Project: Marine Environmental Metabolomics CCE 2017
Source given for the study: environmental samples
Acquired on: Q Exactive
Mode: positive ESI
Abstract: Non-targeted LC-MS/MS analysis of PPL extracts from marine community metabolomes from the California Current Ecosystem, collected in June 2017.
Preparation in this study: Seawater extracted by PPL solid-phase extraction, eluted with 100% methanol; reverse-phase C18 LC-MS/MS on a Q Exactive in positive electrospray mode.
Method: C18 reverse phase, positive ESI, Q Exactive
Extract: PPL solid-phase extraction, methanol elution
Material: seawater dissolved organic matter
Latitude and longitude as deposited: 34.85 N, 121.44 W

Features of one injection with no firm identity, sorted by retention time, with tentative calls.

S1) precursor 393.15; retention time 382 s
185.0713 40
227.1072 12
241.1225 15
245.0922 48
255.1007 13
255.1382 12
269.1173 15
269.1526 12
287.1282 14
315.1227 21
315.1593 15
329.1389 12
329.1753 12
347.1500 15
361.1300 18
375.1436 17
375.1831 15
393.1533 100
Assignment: Unassigned.

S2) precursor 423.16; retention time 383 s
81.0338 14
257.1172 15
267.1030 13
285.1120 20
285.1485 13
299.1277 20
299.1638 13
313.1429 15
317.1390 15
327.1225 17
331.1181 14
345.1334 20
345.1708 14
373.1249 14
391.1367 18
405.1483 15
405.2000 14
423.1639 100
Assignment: Likely calcium adduct ion: CaC16H33NO7S+.

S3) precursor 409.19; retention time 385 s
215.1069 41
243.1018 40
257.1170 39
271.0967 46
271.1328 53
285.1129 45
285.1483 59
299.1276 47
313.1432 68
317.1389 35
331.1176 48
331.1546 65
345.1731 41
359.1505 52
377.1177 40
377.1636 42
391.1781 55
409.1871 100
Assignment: Likely calcium adduct ion: CaC17H36NO5Cl+.

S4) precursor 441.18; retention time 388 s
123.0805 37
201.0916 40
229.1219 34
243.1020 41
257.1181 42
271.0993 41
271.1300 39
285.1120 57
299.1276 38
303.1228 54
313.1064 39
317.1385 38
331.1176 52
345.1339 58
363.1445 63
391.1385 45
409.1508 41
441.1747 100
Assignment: Likely calcium adduct ion: CaC17H36NO7Cl+.

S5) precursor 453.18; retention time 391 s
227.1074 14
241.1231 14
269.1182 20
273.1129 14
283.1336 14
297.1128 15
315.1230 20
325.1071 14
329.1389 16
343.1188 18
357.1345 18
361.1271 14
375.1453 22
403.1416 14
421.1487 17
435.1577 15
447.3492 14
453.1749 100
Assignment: Reads as metal adduct ion.

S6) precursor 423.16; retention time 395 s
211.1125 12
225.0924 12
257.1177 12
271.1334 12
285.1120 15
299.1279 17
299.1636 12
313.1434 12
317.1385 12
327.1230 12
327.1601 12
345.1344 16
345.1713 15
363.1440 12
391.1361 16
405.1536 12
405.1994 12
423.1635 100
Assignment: Likely calcium adduct ion: CaC16H33NO7S+.

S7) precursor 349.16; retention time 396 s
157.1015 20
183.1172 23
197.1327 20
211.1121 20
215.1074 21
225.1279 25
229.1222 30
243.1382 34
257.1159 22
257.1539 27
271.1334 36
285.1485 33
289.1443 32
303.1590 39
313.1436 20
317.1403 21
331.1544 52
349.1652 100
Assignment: Likely calcium adduct ion: CaC14H31NO4S+.

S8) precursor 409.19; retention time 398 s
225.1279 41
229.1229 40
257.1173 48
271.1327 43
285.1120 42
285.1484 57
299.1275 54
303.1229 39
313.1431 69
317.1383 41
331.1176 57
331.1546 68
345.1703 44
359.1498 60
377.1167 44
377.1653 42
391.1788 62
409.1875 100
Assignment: Likely calcium adduct ion: CaC17H36NO5Cl+.

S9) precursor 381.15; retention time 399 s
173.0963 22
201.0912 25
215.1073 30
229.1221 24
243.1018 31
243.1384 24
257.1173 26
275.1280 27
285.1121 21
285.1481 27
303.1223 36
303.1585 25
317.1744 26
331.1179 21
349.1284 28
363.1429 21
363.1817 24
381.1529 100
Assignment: Likely calcium adduct ion: CaC14H31NO6S+.

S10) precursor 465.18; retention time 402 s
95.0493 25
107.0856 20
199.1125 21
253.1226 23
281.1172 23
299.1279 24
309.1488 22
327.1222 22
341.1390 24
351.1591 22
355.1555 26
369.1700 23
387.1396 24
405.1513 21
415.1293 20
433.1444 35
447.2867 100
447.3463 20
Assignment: Small ions: 107.0856 C8H11+, 95.0493 C6H7O+.

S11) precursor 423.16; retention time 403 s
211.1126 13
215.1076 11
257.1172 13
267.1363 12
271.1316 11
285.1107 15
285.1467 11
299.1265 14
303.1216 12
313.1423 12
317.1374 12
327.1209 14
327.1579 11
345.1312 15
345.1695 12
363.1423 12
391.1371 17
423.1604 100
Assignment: Likely calcium adduct ion: CaC16H33NO7S+.

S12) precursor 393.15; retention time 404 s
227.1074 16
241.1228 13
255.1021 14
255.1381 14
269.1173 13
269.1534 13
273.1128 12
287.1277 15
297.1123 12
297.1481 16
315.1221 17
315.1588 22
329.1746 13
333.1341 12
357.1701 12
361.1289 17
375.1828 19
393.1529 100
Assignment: Likely calcium adduct ion: CaC15H31NO6S+.

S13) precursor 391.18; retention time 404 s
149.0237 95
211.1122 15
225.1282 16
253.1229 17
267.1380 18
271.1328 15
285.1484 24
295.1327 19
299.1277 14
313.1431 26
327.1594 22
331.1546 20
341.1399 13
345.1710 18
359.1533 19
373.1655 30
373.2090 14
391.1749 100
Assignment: Unassigned.

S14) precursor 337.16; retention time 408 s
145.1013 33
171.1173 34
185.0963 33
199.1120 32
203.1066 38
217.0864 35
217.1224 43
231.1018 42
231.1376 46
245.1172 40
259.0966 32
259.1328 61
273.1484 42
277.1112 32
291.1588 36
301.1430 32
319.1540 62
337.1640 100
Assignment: Likely calcium adduct ion: CaC13H31NO4S+.

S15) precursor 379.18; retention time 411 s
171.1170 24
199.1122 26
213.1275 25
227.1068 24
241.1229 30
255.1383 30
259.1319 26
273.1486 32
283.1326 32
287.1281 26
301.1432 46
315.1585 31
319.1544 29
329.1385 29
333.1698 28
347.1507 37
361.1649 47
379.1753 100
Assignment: Likely calcium adduct ion: CaC16H34NO4Cl+.

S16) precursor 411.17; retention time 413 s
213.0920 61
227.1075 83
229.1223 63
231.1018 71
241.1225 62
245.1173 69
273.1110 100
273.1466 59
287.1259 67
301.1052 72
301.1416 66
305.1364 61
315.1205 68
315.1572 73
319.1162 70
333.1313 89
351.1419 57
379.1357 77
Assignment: Likely calcium adduct ion: CaC16H34NO6Cl+.

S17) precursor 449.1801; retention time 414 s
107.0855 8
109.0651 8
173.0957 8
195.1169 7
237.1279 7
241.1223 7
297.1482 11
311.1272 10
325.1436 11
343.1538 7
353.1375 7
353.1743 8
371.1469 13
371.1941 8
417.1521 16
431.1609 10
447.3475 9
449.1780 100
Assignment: Reads as metal adduct ion.

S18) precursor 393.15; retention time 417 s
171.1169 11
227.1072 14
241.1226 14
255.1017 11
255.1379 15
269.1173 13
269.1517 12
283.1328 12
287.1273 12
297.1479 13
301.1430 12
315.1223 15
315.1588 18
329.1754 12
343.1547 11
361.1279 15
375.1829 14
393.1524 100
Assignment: Likely calcium adduct ion: CaC15H31NO6S+.

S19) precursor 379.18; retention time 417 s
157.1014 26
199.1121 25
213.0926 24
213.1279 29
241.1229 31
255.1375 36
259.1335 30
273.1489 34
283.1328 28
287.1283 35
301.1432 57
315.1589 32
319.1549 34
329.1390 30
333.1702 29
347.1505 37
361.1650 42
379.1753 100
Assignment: Likely calcium adduct ion: CaC16H34NO4Cl+.

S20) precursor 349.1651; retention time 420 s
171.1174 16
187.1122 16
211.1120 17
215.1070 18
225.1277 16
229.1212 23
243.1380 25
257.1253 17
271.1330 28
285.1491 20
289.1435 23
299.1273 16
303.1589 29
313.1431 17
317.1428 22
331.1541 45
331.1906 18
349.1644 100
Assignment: Small ions: 171.1174 C13H15+.

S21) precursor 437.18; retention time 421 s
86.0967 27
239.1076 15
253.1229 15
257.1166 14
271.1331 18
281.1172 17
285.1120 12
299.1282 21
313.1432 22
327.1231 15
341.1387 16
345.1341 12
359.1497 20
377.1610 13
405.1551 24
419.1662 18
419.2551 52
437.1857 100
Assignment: Small ions: 86.0967 C5H12N+.

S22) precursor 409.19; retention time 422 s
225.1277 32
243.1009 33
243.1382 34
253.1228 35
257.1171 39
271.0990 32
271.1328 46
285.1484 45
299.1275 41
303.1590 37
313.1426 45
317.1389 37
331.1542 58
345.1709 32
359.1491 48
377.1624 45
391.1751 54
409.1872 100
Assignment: Likely calcium adduct ion: CaC17H36NO5Cl+.

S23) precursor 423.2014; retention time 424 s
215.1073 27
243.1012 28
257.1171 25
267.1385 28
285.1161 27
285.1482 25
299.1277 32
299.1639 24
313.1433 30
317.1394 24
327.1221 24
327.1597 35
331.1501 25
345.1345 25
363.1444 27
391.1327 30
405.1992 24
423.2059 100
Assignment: Likely calcium adduct ion: CaC16H35N2O8+.

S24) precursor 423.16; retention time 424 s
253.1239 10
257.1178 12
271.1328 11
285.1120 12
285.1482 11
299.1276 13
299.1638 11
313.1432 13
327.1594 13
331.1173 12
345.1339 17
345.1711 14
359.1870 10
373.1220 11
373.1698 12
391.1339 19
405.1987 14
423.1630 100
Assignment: Likely calcium adduct ion: CaC16H33NO7S+.

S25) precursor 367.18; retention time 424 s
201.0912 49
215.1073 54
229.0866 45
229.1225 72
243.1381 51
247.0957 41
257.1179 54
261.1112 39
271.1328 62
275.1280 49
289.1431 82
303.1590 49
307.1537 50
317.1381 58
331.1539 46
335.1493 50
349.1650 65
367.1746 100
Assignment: Likely calcium adduct ion: CaC18H31O5+.
